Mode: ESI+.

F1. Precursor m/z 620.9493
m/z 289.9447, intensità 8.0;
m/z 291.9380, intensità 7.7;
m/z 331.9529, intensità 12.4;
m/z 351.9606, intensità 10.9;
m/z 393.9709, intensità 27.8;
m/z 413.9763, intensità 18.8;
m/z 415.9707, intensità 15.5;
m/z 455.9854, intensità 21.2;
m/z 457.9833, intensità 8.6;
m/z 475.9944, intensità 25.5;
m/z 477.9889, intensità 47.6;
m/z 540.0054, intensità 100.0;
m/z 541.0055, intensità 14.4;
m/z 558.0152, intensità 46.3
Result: Reads as inorganic or metal-containing ion. Observed at 2.1 min.

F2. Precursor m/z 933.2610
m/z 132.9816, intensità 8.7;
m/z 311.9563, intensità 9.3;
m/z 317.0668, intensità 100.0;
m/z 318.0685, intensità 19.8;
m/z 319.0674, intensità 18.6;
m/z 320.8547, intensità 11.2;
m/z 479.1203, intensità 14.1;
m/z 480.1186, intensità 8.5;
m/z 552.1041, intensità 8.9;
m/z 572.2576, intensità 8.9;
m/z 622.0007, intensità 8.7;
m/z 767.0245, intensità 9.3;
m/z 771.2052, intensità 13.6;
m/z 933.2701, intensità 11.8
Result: [M]+ of C43H49O23; a weak lead is Petunidin-3-coumaroyl rutinoside-5-glucoside, COc1cc(-c2[o+]c3cc(O)cc(OC4OC(CO)C(O)C(O)C4O)c3cc2OC2OC(COC3OC(C)C(OC(=O)C=Cc4ccc(O)cc4)C(O)C3O)C(O)C(O)C2O)cc(O)c1O or something close to it. Likely class: Flavonoids. Observed at 4.7 min.
Chance of each structure for C43H49O23 [M]+: Petunidin-3-coumaroyl rutinoside-5-glucoside, COc1cc(-c2[o+]c3cc(O)cc(OC4OC(CO)C(O)C(O)C4O)c3cc2OC2OC(COC3OC(C)C(OC(=O)C=Cc4ccc(O)cc4)C(O)C3O)C(O)C(O)C2O)cc(O)c1O, p=0.51; COc1cc(-c2[o+]c3cc(O)cc(OC4OC(CO)C(O)C(O)C4O)c3cc2OC2OC(COC3OC(C)C(O)C(O)C3O)C(O)C(OC(=O)C=Cc3ccc(O)cc3)C2O)cc(O)c1O, p=0.08; COc1cc(-c2[o+]c3cc(O)cc(OC4OC(O)C(O)C(O)C4CO)c3cc2OC2OC(COC3OC(C)C(OC(=O)C=Cc4ccc(O)cc4)C(O)C3O)C(O)C(O)C2O)cc(O)c1O, p=0.07; none of these, p=0.34
Peak assignments: 933.2701 C43H49O23+ precursor; 319.0674 C12H15O10+; 317.0668 C16H13O7+

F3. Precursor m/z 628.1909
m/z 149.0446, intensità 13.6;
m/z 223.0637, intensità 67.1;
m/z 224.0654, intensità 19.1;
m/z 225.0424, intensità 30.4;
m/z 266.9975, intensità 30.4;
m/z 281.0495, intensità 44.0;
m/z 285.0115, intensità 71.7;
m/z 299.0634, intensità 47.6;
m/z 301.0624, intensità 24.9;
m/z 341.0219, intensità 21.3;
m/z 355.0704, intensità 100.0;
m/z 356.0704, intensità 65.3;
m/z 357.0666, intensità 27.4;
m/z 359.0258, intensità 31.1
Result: No confident formula. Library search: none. Observed at 11.9 min.

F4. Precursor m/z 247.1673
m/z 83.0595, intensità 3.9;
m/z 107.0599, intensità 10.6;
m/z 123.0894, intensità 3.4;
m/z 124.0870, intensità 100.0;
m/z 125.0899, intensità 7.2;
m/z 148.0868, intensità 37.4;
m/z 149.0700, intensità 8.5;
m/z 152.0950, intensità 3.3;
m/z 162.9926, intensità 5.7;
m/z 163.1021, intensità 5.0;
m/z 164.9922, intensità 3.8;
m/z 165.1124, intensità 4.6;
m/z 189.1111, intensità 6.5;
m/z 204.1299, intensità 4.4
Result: Ion formula probably C12H19N6+. This spectrum alone may not be enough to confirm it. Observed at 15.0 min.
Peak assignments: 165.1124 C8H13N4+ loss of C4H6N2; 148.0868 C8H10N3+ loss of C4H9N3; 124.0870 C6H10N3+; 107.0599 C6H7N2+

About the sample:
Instrument: maXis Impact
Sample: method: C18 reversed-phase, positive polarity, maXis Impact; run type: blank
Dataset: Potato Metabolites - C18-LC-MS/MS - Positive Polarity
